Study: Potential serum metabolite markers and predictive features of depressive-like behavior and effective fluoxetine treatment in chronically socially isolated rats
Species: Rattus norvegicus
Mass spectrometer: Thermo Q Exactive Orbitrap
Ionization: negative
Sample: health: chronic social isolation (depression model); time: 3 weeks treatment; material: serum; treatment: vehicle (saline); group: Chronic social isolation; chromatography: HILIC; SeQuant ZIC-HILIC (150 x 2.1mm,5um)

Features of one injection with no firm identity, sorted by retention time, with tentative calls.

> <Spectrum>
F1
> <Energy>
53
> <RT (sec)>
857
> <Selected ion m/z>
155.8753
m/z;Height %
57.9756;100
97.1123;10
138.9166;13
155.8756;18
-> Likely inorganic or metal-containing ion. A better scan would help confirm this.

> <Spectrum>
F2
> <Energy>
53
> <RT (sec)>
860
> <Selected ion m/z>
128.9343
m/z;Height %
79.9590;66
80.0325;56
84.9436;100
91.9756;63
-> Likely inorganic or metal-containing ion. The spectrum may be mixed.

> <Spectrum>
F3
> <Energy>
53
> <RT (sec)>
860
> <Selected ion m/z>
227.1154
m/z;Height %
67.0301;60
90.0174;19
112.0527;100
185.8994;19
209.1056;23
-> Precursor loses H2O to 209.1056.

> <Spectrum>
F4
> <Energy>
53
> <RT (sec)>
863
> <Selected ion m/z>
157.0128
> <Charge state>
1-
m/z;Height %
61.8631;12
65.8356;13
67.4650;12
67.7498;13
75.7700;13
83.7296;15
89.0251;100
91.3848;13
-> Best ion formula, uncertain: C5H2N4NaO-. Another ion of the same compound would help confirm this. Some main peaks are unassigned, so the spectrum may be mixed.

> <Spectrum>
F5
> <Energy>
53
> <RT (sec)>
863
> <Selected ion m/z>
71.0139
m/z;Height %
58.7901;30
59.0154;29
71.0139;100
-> The ion is C3H3O2-. Possibly formed in the source.

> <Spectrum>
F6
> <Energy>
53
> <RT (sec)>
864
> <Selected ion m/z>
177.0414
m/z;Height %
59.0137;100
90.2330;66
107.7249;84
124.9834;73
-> Best ion formula, uncertain: C7H5N4O2-. Another ion of the same compound would help confirm this. Some main peaks are unassigned, so the spectrum may be mixed.

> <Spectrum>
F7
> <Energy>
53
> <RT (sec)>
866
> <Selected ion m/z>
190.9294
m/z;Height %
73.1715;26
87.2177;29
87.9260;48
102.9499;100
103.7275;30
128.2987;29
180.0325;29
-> Likely inorganic or metal-containing ion. A better scan would help confirm this.

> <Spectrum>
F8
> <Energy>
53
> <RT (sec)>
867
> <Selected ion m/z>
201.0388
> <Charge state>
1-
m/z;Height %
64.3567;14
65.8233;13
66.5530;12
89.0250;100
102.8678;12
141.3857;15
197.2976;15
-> Best ion formula, uncertain: C7H6N4NaO2-. Another ion of the same compound would help confirm this.

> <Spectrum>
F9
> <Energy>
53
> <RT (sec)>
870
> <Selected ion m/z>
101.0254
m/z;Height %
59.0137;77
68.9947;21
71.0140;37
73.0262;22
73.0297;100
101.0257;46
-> No confident match or formula.

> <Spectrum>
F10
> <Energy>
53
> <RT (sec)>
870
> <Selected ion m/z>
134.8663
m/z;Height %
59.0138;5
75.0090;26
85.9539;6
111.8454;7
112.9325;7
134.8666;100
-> No annotation.

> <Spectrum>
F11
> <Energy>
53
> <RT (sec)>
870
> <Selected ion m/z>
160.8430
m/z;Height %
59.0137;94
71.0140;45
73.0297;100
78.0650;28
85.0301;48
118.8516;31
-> Likely inorganic or metal-containing ion. A better scan would help confirm this. The spectrum may be mixed.

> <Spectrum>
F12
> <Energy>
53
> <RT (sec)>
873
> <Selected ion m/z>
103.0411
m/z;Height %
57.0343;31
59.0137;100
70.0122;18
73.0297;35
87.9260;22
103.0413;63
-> No annotation.

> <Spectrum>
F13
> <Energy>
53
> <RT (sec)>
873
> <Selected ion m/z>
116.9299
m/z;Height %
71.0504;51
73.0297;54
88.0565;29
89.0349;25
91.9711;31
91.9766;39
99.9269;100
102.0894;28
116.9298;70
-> Likely inorganic or metal-containing ion. The spectrum may be mixed.

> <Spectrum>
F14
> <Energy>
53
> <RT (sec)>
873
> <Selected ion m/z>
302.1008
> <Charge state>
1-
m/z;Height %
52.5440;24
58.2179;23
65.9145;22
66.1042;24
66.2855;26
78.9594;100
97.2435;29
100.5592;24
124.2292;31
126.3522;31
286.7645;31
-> Best ion formula, uncertain: C9H21NO8P-. Some main peaks are unassigned, so the spectrum may be mixed.

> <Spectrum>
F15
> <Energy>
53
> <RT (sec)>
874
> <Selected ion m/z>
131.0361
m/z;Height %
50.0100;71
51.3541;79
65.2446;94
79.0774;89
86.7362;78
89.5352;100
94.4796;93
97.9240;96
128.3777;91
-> Best ion formula, uncertain: C6H3N4-. Some main peaks are unassigned, so the spectrum may be mixed. The spectrum may be mixed.

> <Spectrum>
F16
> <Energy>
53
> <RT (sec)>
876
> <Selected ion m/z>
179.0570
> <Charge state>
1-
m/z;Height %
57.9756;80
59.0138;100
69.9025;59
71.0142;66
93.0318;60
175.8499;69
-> Likely formula C7H8N4O2 ([M-H]-, ion C7H7N4O2-).

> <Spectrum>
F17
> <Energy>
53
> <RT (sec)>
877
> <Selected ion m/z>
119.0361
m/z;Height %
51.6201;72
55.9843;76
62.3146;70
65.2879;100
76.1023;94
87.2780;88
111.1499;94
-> Best ion formula, uncertain: C5H3N4-. Some main peaks are unassigned, so the spectrum may be mixed. The spectrum may be mixed.

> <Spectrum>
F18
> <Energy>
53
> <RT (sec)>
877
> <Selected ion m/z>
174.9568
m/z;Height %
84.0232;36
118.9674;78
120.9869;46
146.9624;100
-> Likely inorganic or metal-containing ion. A better scan would help confirm this.

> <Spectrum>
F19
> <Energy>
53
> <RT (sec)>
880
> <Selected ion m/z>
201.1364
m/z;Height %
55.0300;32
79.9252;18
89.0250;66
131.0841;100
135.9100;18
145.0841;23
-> No annotation.

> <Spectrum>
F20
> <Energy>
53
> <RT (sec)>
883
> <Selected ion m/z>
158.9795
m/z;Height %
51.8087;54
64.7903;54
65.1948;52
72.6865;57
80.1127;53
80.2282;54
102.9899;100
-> Likely inorganic or metal-containing ion. A better scan would help confirm this.

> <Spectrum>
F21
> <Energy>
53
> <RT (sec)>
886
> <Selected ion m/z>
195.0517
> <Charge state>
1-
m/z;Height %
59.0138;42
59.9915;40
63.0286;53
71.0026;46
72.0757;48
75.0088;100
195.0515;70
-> Best ion formula, uncertain: C6H11O7-. A better scan would help confirm this.

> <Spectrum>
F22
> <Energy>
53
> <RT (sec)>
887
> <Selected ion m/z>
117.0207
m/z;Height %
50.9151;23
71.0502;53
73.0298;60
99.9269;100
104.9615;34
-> Best ion formula, uncertain: C5HN4-. Another ion of the same compound would help confirm this. Some main peaks are unassigned, so the spectrum may be mixed. The spectrum may be mixed.

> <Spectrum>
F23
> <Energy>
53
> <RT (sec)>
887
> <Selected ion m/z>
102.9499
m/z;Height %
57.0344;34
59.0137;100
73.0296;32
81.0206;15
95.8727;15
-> Unassigned. The spectrum may be mixed.

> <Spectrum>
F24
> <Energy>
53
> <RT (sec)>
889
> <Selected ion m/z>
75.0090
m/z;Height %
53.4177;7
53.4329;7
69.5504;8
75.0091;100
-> The ion is C2H3O3-. A better scan would help confirm this.

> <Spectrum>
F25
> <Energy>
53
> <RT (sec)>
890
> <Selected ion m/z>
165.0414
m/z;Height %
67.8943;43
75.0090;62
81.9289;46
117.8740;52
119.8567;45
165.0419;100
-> Best ion formula, uncertain: C6H5N4O2-. Some main peaks are unassigned, so the spectrum may be mixed.
